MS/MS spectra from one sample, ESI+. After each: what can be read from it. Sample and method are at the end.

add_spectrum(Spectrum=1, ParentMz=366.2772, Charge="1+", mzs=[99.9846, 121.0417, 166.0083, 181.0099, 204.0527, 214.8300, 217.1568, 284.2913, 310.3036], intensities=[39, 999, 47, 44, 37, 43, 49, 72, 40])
Ion formula probably C18H41NO4P+. Retention 13.6 min.

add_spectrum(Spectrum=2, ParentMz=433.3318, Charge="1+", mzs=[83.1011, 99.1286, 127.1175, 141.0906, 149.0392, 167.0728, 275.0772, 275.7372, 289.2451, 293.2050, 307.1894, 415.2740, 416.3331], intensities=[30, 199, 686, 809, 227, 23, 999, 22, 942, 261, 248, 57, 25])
Ion formula probably C27H45O4+. Much of the strong signal is not assigned to this ion. Retention 13.4 min.

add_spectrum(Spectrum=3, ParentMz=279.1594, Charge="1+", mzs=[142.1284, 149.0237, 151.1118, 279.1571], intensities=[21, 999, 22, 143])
[M+H]+ of C16H22O4; a weak lead is Dibutyl phthalate, CCCCOC(=O)c1ccccc1C(=O)OCCCC or something close to it. Class: Benzene and substituted derivatives. Retention 13.2 min.
Structure candidates for C16H22O4 [M+H]+, most likely first: Dibutyl phthalate, CCCCOC(=O)c1ccccc1C(=O)OCCCC (0.52) | Diisobutyl phthalate, CC(C)COC(=O)c1ccccc1C(=O)OCC(C)C (0.06) | Octyl hydrogen phthalate, CCCCCCCCOC(=O)c1ccccc1C(=O)O (0.04) | none of these (0.38)
Assigned peaks: m/z 149.0237 C8H5O3+ (loss of C8H18O) | m/z 279.1571 C16H23O4+ precursor

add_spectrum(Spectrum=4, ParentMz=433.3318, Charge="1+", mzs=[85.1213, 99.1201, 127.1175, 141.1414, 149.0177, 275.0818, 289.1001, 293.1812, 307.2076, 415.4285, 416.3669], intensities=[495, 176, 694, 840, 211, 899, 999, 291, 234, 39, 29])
Ion formula probably C27H45O4+. This scan alone may not settle the call. Much of the strong signal is not assigned to this ion. Retention 13.7 min.

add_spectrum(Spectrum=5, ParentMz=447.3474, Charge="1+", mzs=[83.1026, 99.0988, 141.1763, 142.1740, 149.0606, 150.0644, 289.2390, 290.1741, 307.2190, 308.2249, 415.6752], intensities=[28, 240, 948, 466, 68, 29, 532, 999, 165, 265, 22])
Ion formula probably C28H47O4+. Much of the strong signal is not assigned to this ion. Retention 13.4 min.

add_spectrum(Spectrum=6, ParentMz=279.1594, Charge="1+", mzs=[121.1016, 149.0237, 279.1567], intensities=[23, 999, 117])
[M+H]+ of C16H22O4; a weak lead is Dibutyl phthalate, CCCCOC(=O)c1ccccc1C(=O)OCCCC or something close to it. Class: Benzene and substituted derivatives. Retention 13.3 min.
Structure candidates for C16H22O4 [M+H]+, most likely first: Dibutyl phthalate, CCCCOC(=O)c1ccccc1C(=O)OCCCC (0.37) | Octyl hydrogen phthalate, CCCCCCCCOC(=O)c1ccccc1C(=O)O (0.06) | Diisobutyl phthalate, CC(C)COC(=O)c1ccccc1C(=O)OCC(C)C (0.05) | none of these (0.52)
Assigned peaks: m/z 149.0237 C8H5O3+ (loss of C8H18O) | m/z 279.1567 C16H23O4+ precursor

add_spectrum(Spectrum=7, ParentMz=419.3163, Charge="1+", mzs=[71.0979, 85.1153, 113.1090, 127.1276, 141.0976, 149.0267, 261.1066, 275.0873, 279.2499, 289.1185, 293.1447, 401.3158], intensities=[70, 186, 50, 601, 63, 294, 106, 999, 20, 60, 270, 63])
Ion formula probably C26H43O4+. This scan alone may not settle the call. Much of the strong signal is not assigned to this ion. Retention 13.5 min.

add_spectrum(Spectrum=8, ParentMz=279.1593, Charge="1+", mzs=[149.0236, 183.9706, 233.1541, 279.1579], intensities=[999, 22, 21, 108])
Likely formula C16H22O4 ([M+H]+, ion C16H23O4+). Retention 12.9 min.
Structure candidates for C16H22O4 [M+H]+, most likely first: Dibutyl phthalate, CCCCOC(=O)c1ccccc1C(=O)OCCCC (0.30) | Octyl hydrogen phthalate, CCCCCCCCOC(=O)c1ccccc1C(=O)O (0.05) | Diisobutyl phthalate, CC(C)COC(=O)c1ccccc1C(=O)OCC(C)C (0.04) | none of these (0.61)
Assigned peaks: m/z 149.0236 C8H5O3+ (loss of C8H18O) | m/z 279.1579 C16H23O4+ precursor

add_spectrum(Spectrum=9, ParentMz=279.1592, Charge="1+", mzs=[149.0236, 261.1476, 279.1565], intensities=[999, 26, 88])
Likely formula C16H22O4 ([M+H]+, ion C16H23O4+). Class: Benzene and substituted derivatives. Retention 13.0 min.
Structure candidates for C16H22O4 [M+H]+, most likely first: Dibutyl phthalate, CCCCOC(=O)c1ccccc1C(=O)OCCCC (0.30) | Octyl hydrogen phthalate, CCCCCCCCOC(=O)c1ccccc1C(=O)O (0.07) | Diisobutyl phthalate, CC(C)COC(=O)c1ccccc1C(=O)OCC(C)C (0.06) | none of these (0.57)
Assigned peaks: m/z 149.0236 C8H5O3+ (loss of C8H18O) | m/z 279.1565 C16H23O4+ precursor

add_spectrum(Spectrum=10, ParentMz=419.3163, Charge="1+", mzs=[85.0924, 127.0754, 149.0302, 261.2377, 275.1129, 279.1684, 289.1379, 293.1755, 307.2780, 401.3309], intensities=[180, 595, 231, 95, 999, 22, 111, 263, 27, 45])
Ion formula C26H43O4+; adduct and structure open. This scan alone may not settle the call. Much of the strong signal is not assigned to this ion. Retention 13.2 min.

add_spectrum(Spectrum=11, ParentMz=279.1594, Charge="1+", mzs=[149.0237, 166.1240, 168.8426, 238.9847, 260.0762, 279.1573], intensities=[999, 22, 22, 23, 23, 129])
[M+H]+ of C16H22O4; a weak lead is Dibutyl phthalate, CCCCOC(=O)c1ccccc1C(=O)OCCCC or something close to it. Class: Benzene and substituted derivatives. Retention 13.5 min.
Structure candidates for C16H22O4 [M+H]+, most likely first: Dibutyl phthalate, CCCCOC(=O)c1ccccc1C(=O)OCCCC (0.52) | Diisobutyl phthalate, CC(C)COC(=O)c1ccccc1C(=O)OCC(C)C (0.07) | Octyl hydrogen phthalate, CCCCCCCCOC(=O)c1ccccc1C(=O)O (0.05) | none of these (0.36)
Assigned peaks: m/z 149.0237 C8H5O3+ (loss of C8H18O) | m/z 279.1573 C16H23O4+ precursor

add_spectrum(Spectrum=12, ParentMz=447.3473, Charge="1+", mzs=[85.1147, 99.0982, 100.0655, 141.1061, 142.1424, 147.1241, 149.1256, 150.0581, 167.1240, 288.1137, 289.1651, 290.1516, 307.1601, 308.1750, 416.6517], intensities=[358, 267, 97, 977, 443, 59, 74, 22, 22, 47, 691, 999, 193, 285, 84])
Ion formula probably C28H47O4+. Much of the strong signal is not assigned to this ion. Retention 13.5 min.

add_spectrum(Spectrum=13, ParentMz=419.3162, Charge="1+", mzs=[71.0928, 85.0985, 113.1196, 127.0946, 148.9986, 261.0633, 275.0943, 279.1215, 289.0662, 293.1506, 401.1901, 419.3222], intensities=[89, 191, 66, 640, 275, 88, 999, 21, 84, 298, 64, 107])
Ion formula C26H43O4+; adduct and structure open. This scan alone may not settle the call. Much of the strong signal is not assigned to this ion. Retention 13.3 min.

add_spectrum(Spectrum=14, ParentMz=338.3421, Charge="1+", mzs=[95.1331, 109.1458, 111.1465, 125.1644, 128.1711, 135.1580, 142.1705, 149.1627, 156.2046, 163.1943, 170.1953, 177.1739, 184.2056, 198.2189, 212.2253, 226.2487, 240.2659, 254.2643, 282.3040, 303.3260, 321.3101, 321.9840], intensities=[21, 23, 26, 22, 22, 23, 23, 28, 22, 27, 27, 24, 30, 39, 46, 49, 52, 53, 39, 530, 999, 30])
Ion formula C22H44NO+; adduct and structure open. This scan alone may not settle the call. Much of the strong signal is not assigned to this ion. Retention 13.7 min.

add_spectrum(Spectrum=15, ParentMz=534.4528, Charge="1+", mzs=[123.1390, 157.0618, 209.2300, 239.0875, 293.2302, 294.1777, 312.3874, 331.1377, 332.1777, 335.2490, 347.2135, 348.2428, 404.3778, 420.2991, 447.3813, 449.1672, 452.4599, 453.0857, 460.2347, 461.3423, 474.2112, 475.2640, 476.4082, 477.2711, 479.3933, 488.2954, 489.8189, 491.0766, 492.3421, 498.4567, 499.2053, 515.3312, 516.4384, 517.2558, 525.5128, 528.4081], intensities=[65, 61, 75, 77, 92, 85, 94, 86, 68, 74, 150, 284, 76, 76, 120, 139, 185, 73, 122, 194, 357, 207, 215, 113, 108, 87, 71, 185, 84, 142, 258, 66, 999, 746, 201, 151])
Ion formula probably C33H60NO4+. Retention 13.0 min.

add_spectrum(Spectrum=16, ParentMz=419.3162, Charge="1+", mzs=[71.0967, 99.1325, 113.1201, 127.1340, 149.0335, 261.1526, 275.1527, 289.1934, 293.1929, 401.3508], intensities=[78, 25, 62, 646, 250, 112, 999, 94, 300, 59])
Ion formula C26H43O4+; adduct and structure open. This scan alone may not settle the call. Much of the strong signal is not assigned to this ion. Retention 12.9 min.

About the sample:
MS platform: LTQ Velos ETD
Run details: method: lipidomics LC-MS/MS positive mode; run type: pooled QC
Title: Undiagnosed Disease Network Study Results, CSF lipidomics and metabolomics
